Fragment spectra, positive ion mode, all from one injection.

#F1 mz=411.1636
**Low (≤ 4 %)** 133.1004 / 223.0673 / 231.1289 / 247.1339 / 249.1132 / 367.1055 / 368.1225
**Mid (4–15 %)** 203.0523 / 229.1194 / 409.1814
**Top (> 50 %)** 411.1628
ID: Tentative composition C18H28NaO9+. It comes off at 3.2 min.

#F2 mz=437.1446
**Mid (4–15 %)** 147.0465 / 149.0212 / 153.0532 / 203.0325 / 241.0850 / 251.0675 / 255.0638 / 263.0497 / 265.0858 / 272.0587 / 272.0941 / 274.1046 / 293.0805 / 295.0955
**High (15–50 %)** 179.0359 / 253.0817 / 271.0934
**Top (> 50 %)** 107.0488
ID: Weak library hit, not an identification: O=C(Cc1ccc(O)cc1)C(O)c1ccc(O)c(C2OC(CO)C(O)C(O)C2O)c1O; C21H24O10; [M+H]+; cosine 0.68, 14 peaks. It comes off at 3.2 min.

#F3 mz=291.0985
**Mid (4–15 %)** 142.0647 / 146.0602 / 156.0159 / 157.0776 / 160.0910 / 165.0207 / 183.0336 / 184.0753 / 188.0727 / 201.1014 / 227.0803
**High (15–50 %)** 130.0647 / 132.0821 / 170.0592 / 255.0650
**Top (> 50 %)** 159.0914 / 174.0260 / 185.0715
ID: Ion formula C14H15N2O5+; adduct and structure open. Class: Carboxylic acids and derivatives. This scan alone may not settle the call. It comes off at 3.6 min.
Peaks:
- 130.0647 = C9H8N+
- 142.0647 = C10H8N+
- 146.0602 = C9H8NO+
- 156.0159 = C5H4N2O4+•
- 159.0914 = C10H11N2+
- 170.0592 = C11H8NO+
- 184.0753 = C12H10NO+
- 185.0715 = C11H9N2O+
- 201.1014 = C12H13N2O+

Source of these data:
Source given for the study: food metagenome
MS platform: maXis
Study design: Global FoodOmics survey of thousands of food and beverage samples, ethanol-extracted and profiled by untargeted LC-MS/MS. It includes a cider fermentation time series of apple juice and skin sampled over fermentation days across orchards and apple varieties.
Material: food
Method: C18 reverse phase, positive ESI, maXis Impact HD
Extract: ethanol-water
Project: GFOP - Food - Plate1-26;28
